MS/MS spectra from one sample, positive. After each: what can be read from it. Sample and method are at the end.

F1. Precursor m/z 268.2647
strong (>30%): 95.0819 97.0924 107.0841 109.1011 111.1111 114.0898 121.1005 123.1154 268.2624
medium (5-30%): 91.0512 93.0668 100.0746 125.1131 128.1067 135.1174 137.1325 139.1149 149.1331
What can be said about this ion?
Ion C17H34NO+, likely [M+H]+ of C17H33NO; structure open. Estimated probability 0.73. RT 19.5 min.
Annotated peaks: m/z 100.0746 C5H10NO+; m/z 107.0841 C8H11+; m/z 109.1011 C8H13+; m/z 114.0898 C6H12NO+; m/z 121.1005 C9H13+; m/z 123.1154 C9H15+; m/z 128.1067 C7H14NO+; m/z 135.1174 C10H15+; m/z 137.1325 C10H17+; m/z 268.2624 C17H34NO+ (precursor)

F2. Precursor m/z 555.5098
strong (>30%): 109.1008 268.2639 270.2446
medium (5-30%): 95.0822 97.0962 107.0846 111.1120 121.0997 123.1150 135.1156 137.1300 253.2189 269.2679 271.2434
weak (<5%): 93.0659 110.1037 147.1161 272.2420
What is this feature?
Formula candidates: C33H67N2O4+ (score 0.36, explains 78%). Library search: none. RT 19.7 min.

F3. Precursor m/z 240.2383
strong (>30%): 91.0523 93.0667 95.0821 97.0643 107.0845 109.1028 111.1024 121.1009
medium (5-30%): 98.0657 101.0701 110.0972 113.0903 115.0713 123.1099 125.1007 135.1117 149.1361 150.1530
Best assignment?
No confident formula. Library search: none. RT 19.8 min.

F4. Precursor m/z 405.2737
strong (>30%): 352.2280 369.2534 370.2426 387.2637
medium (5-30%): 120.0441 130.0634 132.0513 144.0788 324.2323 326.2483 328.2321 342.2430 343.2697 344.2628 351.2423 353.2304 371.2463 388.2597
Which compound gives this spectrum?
Losses from the precursor: H2O to 387.2637, 2 H2O to 369.2534, 3 H2O to 351.2423. No confident formula. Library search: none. RT 20.1 min.

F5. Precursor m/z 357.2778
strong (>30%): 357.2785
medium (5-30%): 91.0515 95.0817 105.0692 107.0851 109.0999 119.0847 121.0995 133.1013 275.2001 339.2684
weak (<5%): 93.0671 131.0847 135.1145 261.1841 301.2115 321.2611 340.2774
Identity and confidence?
Best ion formula, uncertain: C24H37O2+. Estimated probability 0.59. RT 20.4 min.
Annotated peaks: m/z 105.0692 C8H9+; m/z 107.0851 C8H11+; m/z 109.0999 C8H13+; m/z 119.0847 C9H11+; m/z 121.0995 C9H13+; m/z 131.0847 C10H11+; m/z 133.1013 C10H13+; m/z 135.1145 C10H15+; m/z 261.1841 C17H25O2+ (C7H12 lost); m/z 275.2001 C18H27O2+ (C6H10 lost); m/z 301.2115 C20H29O2+ (C4H8 lost); m/z 339.2684 C24H35O+ (H2O lost); m/z 357.2785 C24H37O2+ (precursor)

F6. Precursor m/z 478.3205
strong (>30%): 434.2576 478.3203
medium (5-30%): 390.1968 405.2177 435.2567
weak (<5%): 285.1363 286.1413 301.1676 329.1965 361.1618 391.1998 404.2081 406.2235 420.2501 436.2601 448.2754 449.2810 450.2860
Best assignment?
Tentatively CCN=C1C=CC(=C(c2ccc(N(CC)CC)cc2)c2ccc(N(CC)CC)cc2)c2ccccc21 (C33H39N3, [M+H]+). Likely class: Benzene and substituted derivatives. Estimated probability 0.57. RT 20.6 min.
Annotated peaks: m/z 285.1363 C20H17N2+; m/z 329.1965 C23H25N2+; m/z 434.2576 C30H32N3+ (C3H8 lost); m/z 448.2754 C31H34N3+ (C2H6 lost); m/z 478.3203 C33H40N3+ (precursor)
Possible structures (probability): CCN=C1C=CC(=C(c2ccc(N(CC)CC)cc2)c2ccc(N(CC)CC)cc2)c2ccccc21 as [M+H]+, p=0.57; cascade blue, CCNc1cc(C(=C2C=CC(=[N+](CC)CC)C=C2)c2ccc(N(CC)CC)cc2)cc2ccccc12 as [M]+, p=0.05; CCN=C1C=C(c2ccc(N(CC)CC)cc2)C(=Cc2ccc(N(CC)CC)cc2)c2ccccc21 as [M+H]+, p=0.05; other, p=0.33

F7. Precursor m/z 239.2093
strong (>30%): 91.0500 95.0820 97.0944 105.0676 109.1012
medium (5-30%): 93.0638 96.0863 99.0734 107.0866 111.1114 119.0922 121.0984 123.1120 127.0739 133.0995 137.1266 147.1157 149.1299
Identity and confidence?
By mass alone: 109.1012 C8H13+. No confident formula. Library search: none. RT 20.7 min.

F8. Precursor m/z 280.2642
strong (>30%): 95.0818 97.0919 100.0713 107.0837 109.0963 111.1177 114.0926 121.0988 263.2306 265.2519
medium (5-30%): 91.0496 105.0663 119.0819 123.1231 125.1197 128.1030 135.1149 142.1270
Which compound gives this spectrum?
Best ion formula, uncertain: C18H34NO+. Some main peaks are unassigned, so the spectrum may be mixed. RT 21.0 min.

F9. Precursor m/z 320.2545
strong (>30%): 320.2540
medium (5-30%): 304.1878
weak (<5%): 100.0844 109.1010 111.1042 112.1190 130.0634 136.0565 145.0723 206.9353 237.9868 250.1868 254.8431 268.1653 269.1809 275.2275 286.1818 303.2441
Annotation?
The ion is C18H35NNaO2+. Another ion of the same compound would help confirm this. RT 21.0 min.

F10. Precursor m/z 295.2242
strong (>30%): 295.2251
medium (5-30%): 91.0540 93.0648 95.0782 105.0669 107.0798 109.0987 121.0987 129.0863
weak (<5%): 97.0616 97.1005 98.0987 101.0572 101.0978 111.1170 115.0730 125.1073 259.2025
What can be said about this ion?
Losses from the precursor: 2 H2O to 259.2025. By mass alone: 111.1170 C8H15+, 97.1005 C7H13+. No confident formula. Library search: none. RT 21.1 min.

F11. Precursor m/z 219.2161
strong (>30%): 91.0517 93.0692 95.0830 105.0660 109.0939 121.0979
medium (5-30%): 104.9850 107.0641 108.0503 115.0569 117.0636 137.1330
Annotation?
No confident formula. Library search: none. RT 21.1 min.

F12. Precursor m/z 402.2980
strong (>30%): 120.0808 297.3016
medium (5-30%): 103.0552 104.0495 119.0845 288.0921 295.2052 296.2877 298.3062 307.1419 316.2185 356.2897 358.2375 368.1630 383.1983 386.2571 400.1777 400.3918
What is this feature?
Losses from the precursor: CH2O2 to 356.2897. Formula candidates: C25H40NO3+ (score 0.46, explains 56%). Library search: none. RT 21.6 min.

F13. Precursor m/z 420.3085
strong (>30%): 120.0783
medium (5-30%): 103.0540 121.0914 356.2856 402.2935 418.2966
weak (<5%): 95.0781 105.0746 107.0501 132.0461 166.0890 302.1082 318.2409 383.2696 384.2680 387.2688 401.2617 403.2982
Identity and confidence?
Best ion formula, uncertain: C25H42NO4+. Likely class: Carboxylic acids and derivatives. Estimated probability 0.84. RT 21.9 min.
Annotated peaks: m/z 103.0540 C8H7+

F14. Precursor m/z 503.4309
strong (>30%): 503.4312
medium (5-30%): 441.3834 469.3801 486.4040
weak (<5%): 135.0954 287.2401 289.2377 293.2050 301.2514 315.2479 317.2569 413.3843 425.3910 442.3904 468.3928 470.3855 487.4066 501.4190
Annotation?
Losses from the precursor: NH3 to 486.4040, H2O + NH3 to 468.3928. Formula candidates: C30H55N4O2+ (score 0.64, explains 81%); C28H56N4NaO2+ (score 0.31, explains 92%). Assuming C30H55N4O2+: peaks explained: 486.4040 C30H52N3O2+, 468.3928 C30H50N3O+, 441.3834 C29H49N2O+, 425.3910 C29H49N2+, 317.2569 C20H33N2O+, 301.2514 C21H33O+, 289.2377 C17H29N4+, 287.2401 C14H31N4O2+. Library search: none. RT 23.1 min.

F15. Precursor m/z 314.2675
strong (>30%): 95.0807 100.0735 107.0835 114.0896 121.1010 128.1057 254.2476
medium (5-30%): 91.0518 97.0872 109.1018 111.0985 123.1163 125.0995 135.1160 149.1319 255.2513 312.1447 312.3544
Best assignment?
Best ion formula, uncertain: C18H36NO3+. Estimated probability 0.70. RT 23.4 min.
Annotated peaks: m/z 100.0735 C5H10NO+; m/z 107.0835 C8H11+; m/z 109.1018 C8H13+; m/z 114.0896 C6H12NO+; m/z 121.1010 C9H13+; m/z 123.1163 C9H15+; m/z 128.1057 C7H14NO+; m/z 135.1160 C10H15+; m/z 149.1319 C11H17+; m/z 254.2476 C16H32NO+ (C2H4O2 lost)

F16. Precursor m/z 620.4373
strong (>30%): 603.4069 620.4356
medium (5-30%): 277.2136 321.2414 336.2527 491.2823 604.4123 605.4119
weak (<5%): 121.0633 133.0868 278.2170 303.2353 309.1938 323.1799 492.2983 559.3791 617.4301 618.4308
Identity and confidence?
Tentatively Igepal CA, CC(C)(C)CC(C)(C)c1ccc(OCCOCCOCCOCCOCCOCCOCCOCCOCCO)cc1 (C32H58O10, [M+NH4]+). Estimated probability 0.51. RT 23.7 min.
Annotated peaks: m/z 121.0633 C8H9O+; m/z 133.0868 C6H13O3+; m/z 277.2136 C18H29O2+; m/z 321.2414 C20H33O3+; m/z 336.2527 C20H34NO3+; m/z 491.2823 C24H43O10+; m/z 603.4069 C32H59O10+ (NH3 lost); m/z 620.4356 C32H62NO10+ (precursor)
Possible structures for C32H58O10 [M+NH4]+ (probability): Igepal CA, CC(C)(C)CC(C)(C)c1ccc(OCCOCCOCCOCCOCCOCCOCCOCCOCCO)cc1, p=0.51; other, p=0.49

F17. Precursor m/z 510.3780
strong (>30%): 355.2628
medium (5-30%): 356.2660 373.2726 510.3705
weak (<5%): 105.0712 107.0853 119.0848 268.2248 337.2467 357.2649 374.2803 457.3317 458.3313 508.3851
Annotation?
Ion C29H52NO6+, likely [M+NH4]+ of C29H48O6; structure open. Some main peaks are unassigned, so the spectrum may be mixed. RT 24.0 min.

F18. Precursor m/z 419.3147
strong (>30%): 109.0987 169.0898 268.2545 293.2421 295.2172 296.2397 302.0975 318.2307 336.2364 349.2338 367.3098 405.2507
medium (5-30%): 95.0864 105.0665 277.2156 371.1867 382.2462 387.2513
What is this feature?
By mass alone: 95.0864 C7H11+. No confident formula. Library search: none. RT 24.1 min.

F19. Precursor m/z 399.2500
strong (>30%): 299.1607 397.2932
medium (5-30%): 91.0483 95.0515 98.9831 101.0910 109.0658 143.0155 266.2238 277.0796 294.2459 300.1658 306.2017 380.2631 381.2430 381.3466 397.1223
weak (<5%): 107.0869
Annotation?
Tentatively Tri(butoxyethyl)phosphate, CCCCOCCOP(=O)(OCCOCCCC)OCCOCCCC (C18H39O7P, [M+H]+). Likely class: Organic phosphoric acids and derivatives. Estimated probability 0.58. RT 24.2 min.
Annotated peaks: m/z 98.9831 H4O4P+; m/z 107.0869 C8H11+; m/z 109.0658 C7H9O+; m/z 299.1607 C12H28O6P+
Possible structures for C18H39O7P [M+H]+ (probability): Tri(butoxyethyl)phosphate, CCCCOCCOP(=O)(OCCOCCCC)OCCOCCCC, p=0.67; tris(1-propoxypropyl) phosphate, CCCOC(CC)OP(=O)(OC(CC)OCCC)OC(CC)OCCC, p=0.03; other, p=0.30

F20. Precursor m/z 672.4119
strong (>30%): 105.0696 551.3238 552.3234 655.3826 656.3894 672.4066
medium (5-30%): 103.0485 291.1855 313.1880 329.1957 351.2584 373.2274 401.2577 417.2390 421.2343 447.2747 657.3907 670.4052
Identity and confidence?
Losses from the precursor: NH3 to 655.3826. No confident formula. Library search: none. RT 24.3 min.

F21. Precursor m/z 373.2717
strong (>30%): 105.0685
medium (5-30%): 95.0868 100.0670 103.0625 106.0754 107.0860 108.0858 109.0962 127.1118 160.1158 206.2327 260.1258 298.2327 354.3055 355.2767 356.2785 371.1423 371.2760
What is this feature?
By mass alone: 107.0860 C8H11+, 95.0868 C7H11+. No confident formula. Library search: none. RT 24.4 min.

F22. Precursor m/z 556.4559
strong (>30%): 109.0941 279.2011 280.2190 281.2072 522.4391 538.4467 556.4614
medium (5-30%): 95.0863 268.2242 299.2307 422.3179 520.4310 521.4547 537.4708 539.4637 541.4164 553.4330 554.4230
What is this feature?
Losses from the precursor: H2O to 538.4467, 2 H2O to 520.4310. By mass alone: 95.0863 C7H11+. No confident formula. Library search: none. RT 24.5 min.

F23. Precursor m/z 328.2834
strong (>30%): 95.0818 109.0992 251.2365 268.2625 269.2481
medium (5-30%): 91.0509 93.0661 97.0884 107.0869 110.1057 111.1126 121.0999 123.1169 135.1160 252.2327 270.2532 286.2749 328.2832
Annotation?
Best ion formula, uncertain: C19H38NO3+. Estimated probability 0.83. RT 24.8 min.
Annotated peaks: m/z 107.0869 C8H11+; m/z 109.0992 C8H13+; m/z 121.0999 C9H13+; m/z 123.1169 C9H15+; m/z 135.1160 C10H15+; m/z 251.2365 C17H31O+ (C2H7NO2 lost); m/z 252.2327 C16H30NO+ (C3H8O2 lost); m/z 268.2625 C17H34NO+ (C2H4O2 lost); m/z 269.2481 C17H33O2+ (C2H5NO lost); m/z 286.2749 C17H36NO2+ (C2H2O lost); m/z 328.2832 C19H38NO3+ (precursor)

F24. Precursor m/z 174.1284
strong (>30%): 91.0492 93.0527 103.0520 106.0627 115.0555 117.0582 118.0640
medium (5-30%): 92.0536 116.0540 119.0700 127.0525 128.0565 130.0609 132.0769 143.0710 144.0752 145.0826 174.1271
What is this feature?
The ion is C12H16N+. This scan alone may not settle the call. RT 24.9 min.

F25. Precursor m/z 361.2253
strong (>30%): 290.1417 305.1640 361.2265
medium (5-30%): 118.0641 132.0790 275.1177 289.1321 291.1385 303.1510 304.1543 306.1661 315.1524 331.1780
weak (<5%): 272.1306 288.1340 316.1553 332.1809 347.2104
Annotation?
Losses from the precursor: C4H8 to 305.1640. Formula candidates: C24H29N2O+ (score 0.16, explains 73%). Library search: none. RT 24.9 min.

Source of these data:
Organism or sample type: Bacteria (unidentified marine isolate)
Mass spectrometer: micrOTOF-Q II
Extract: ethyl acetate
Method: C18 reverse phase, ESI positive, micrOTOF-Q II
Material: bacterial culture extract
Medium: A1 liquid medium
Insecticidal activity class: C
Data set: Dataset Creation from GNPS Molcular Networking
